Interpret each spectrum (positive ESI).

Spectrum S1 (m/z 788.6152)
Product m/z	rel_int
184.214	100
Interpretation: Ion formula probably C44H87NO8P+. Some main peaks are unassigned, so the spectrum may be mixed. Eluted at 28.9 min.

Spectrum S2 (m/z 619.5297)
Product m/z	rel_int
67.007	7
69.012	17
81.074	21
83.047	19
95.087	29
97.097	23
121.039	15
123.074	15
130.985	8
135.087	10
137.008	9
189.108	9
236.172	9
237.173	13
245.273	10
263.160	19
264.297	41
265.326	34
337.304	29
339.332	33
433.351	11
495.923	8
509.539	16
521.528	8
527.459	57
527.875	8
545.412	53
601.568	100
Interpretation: Ion formula probably C39H71O5+. This scan alone may not settle the call. Some main peaks are unassigned, so the spectrum may be mixed. Eluted at 28.9 min.

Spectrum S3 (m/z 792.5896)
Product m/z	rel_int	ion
86.074	5
184.075	100	C12H10NO+
185.083	8
186.018	5
314.319	17
315.386	31
651.573	4
733.598	4
775.328	12
Interpretation: Likely formula C46H82NO7P ([M+H]+, ion C46H83NO7P+). Class: Glycerophospholipids. (p = 0.81). Eluted at 28.9 min.

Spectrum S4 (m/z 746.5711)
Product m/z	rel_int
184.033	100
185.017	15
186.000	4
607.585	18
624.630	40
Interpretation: Ion formula C41H81NO8P+; adduct and structure open. This scan alone may not settle the call. Eluted at 28.9 min.

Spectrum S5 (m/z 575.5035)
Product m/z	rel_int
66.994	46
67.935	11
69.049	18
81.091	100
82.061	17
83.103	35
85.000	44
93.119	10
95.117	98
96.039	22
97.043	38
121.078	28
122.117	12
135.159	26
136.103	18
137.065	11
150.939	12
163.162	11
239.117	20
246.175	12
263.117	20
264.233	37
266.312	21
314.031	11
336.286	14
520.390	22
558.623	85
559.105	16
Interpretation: Ion formula C37H67O4+; adduct and structure open. This scan alone may not settle the call. Some main peaks are unassigned, so the spectrum may be mixed. Eluted at 28.9 min.

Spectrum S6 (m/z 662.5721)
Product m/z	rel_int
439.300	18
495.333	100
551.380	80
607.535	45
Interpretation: Ion formula probably C41H76NO5+. This scan alone may not settle the call. Some main peaks are unassigned, so the spectrum may be mixed. Eluted at 28.9 min.

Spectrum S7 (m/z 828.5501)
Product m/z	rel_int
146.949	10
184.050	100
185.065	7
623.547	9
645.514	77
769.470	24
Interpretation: Likely the lipid PC 38:6 (C46H80NO8P, [M+Na]+). Another ion of the same compound would help confirm this. (p = 0.79). Eluted at 28.9 min.

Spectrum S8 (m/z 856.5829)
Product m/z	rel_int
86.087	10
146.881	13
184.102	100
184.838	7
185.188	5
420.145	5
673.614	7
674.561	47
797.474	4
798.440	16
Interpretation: Ion formula probably C48H84NNaO8P+. Another ion of the same compound would help confirm this. Eluted at 28.9 min.

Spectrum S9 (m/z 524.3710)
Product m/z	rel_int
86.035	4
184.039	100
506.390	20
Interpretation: Ion formula C26H55NO7P+; adduct and structure open. This scan alone may not settle the call. Eluted at 28.9 min.

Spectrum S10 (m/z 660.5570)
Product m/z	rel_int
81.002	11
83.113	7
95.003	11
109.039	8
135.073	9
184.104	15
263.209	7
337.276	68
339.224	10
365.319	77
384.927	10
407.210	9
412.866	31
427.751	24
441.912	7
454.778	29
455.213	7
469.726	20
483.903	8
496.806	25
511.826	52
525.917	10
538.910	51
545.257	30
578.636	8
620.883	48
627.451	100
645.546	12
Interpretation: Ion formula probably C41H74NO5+. Some main peaks are unassigned, so the spectrum may be mixed. Eluted at 28.9 min.

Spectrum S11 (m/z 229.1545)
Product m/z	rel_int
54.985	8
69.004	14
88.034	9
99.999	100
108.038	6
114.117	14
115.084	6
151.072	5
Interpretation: Ion formula probably C11H21N2O3+. This scan alone may not settle the call. Some main peaks are unassigned, so the spectrum may be mixed. Eluted at 28.9 min.

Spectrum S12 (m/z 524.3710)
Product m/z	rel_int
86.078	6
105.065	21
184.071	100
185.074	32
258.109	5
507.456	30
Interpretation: Ion formula C26H55NO7P+; adduct and structure open. Eluted at 28.9 min.

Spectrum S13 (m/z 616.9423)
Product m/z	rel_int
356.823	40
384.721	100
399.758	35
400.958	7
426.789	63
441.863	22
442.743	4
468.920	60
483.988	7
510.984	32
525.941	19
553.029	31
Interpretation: Likely inorganic or metal-containing ion. (p = 0.65). Eluted at 28.9 min.

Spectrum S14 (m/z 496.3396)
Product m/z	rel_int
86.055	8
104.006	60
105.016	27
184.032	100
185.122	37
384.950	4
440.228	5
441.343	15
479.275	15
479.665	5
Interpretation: Ion formula probably C24H51NO7P+. This scan alone may not settle the call. Some main peaks are unassigned, so the spectrum may be mixed. Eluted at 28.9 min.

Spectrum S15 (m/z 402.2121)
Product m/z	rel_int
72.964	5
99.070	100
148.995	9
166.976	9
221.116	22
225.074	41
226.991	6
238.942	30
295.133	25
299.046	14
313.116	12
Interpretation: Likely siloxane background ion. This scan alone may not settle the call. (p = 0.93). Eluted at 28.9 min.

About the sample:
Organism: Homo sapiens
Acquired on: Orbitrap Eclipse
Preparation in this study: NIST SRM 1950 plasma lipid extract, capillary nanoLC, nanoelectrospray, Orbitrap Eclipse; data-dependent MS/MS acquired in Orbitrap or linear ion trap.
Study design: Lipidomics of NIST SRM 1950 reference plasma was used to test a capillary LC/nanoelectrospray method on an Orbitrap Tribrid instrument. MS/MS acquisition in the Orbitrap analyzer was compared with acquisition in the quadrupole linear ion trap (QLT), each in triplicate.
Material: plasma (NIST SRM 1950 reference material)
Method: MS/MS in quadrupole linear ion trap
Dataset: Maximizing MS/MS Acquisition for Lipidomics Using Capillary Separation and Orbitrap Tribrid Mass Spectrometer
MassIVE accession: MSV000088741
